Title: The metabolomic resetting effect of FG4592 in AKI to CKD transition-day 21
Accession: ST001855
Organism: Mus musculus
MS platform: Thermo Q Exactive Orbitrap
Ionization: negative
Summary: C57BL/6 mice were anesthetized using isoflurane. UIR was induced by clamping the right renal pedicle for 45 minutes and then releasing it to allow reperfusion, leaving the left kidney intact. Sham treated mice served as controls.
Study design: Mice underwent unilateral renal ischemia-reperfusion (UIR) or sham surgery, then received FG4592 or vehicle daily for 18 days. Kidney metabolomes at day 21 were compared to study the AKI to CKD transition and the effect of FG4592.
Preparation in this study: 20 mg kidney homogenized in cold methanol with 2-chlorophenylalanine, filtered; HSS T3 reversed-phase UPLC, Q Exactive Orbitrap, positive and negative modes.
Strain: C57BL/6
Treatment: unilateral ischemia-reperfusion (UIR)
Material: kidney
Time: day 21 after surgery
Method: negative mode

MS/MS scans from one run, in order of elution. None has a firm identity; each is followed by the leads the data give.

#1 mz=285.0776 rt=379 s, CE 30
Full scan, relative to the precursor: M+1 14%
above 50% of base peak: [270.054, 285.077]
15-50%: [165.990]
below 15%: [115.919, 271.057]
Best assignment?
Best ion formula, uncertain: C13H15O7-. The selected precursor is its M+2 isotope peak.

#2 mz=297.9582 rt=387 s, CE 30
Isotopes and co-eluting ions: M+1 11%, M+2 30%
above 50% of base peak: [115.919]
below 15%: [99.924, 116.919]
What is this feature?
Likely inorganic or metal-containing ion. Confidence 0.80.

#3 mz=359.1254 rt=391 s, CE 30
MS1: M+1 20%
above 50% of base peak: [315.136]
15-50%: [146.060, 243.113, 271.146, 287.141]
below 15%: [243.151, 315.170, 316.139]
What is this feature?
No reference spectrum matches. Candidate ion formulas, none certain: C15H23N2O6S- 0.11. Precursor loses CO2 to 315.136.

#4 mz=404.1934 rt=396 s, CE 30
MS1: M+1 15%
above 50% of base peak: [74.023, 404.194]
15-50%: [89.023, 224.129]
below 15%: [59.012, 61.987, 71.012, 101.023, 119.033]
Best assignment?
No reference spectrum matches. Candidate ion formulas, none certain: C18H30NO9- 0.38. Precursor loses C6H12O6 to 224.129. By mass alone: 89.023 C3H5O3-, 74.023 C2H4NO2-, 71.012 C3H3O2-, 59.012 C2H3O2-. Possible markers: 89.023 (lactate), 74.023 (glycinate).

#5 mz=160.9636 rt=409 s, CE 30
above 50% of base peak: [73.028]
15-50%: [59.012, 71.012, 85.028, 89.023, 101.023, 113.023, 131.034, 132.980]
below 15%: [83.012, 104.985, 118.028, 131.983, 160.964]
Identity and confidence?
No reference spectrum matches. Formula: undetermined. The spectrum may be mixed.

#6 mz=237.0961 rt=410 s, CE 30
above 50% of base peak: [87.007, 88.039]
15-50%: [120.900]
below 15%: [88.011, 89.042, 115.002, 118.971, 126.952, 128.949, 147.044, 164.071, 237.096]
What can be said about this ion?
C12H14NO4-; most likely C12H15NO4 as [M-H]-. No structure assigned. Likely class: Carboxylic acids and derivatives. The selected precursor is its M+1 isotope peak. Confidence 0.84. The spectrum may be mixed.

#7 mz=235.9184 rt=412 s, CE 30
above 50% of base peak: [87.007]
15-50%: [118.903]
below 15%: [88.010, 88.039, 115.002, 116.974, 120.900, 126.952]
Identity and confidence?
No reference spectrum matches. Candidate ion formulas, none certain: C5H3BrNO5- 0.44. The spectrum may be mixed.

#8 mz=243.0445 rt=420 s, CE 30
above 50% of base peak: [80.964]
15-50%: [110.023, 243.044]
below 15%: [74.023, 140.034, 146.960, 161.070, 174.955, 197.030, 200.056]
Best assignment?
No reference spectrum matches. Candidate ion formulas, none certain: C9H11N2O4S- 0.67. Top candidate: [M-H]- of C9H12N2O4S. If C9H11N2O4S-: peaks explained: 161.070 C9H9N2O-, 140.034 C6H6NO3-, 110.023 C5H4NO2-, 80.964 HO3S-, 74.023 C2H4NO2-. The spectrum may be mixed.

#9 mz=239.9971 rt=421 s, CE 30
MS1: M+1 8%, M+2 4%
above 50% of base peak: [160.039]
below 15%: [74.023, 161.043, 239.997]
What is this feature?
C9H6NO5S-; most likely C9H7NO5S as [M-H]-. No structure assigned. Confidence 0.84.
Peak formulas, by exact mass: 160.039 C9H6NO2- (SO3 lost); 239.997 C9H6NO5S- (precursor)

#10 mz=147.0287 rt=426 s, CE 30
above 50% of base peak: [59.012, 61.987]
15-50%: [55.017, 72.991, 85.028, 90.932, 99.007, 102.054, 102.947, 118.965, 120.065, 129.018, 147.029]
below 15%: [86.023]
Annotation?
Best ion formula, uncertain: C5H7O5-. A better scan would help confirm this. The spectrum may be mixed.

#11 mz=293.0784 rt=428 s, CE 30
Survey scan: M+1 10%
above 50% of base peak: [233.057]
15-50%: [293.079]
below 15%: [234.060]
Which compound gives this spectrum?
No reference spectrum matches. Candidate ion formulas, none certain: C13H13N2O6- 0.15. Precursor loses C2H4O2 to 233.057.

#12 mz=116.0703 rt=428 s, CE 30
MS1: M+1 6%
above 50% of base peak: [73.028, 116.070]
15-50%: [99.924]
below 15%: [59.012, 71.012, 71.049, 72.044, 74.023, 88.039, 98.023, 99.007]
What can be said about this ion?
C5H10NO2-; most likely C5H11NO2 as [M-H]-. No structure assigned. Confidence 0.85.
Peak formulas, by exact mass: 59.012 C2H3O2- (C3H7N lost); 71.012 C3H3O2- (C2H7N lost); 71.049 C4H7O- (CH3NO lost); 72.044 C3H6NO- (C2H4O lost); 73.028 C3H5O2- (C2H5N lost); 74.023 C2H4NO2- (C3H6 lost); 88.039 C3H6NO2- (C2H4 lost); 116.070 C5H10NO2- (precursor)

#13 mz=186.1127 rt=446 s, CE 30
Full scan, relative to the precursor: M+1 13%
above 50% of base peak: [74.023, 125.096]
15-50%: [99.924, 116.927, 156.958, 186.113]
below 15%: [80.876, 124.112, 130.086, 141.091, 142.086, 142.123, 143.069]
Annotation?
Tentatively N-Heptanoylglycine, CCCCCCC(=O)NCC(=O)O (C9H17NO3, [M-H]-). Confidence 0.55.
Peak formulas, by exact mass: 74.023 C2H4NO2-; 124.112 C8H14N- (CH2O3 lost); 125.096 C8H13O- (CH3NO2 lost); 130.086 C6H12NO2- (C3H4O lost); 141.091 C8H13O2- (CH3NO lost); 142.086 C7H12NO2- (C2H4O lost); 142.123 C8H16NO- (CO2 lost); 143.069 C7H11O3- (C2H5N lost); 186.113 C9H16NO3- (precursor)
Possible structures for C9H17NO3 [M-H]- (probability): N-Heptanoylglycine, CCCCCCC(=O)NCC(=O)O 55%; 2-Butenyl-4-methyl-threonine, CC=CCC(C)C(O)C(N)C(=O)O 7%; 4-methylhexanoylglycine, CCC(C)CCC(=O)NCC(=O)O 6%; 2-[[(2S,3S)-2,3-dimethylpentanoyl]amino]acetic acid, CCC(C)C(C)C(=O)NCC(=O)O 4%; 2-[[(2S)-2,4-dimethylpentanoyl]amino]acetic acid, CC(C)CC(C)C(=O)NCC(=O)O 3%; none of these 25%

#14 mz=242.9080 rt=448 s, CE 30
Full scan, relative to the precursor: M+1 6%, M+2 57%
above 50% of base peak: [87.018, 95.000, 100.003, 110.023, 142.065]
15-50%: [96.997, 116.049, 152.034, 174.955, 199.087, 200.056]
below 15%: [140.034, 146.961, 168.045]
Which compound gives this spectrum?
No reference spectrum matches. Formula: undetermined.

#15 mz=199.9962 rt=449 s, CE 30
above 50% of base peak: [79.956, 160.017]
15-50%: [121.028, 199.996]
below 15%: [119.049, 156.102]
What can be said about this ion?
Likely inorganic or metal-containing ion. Confidence 0.80.
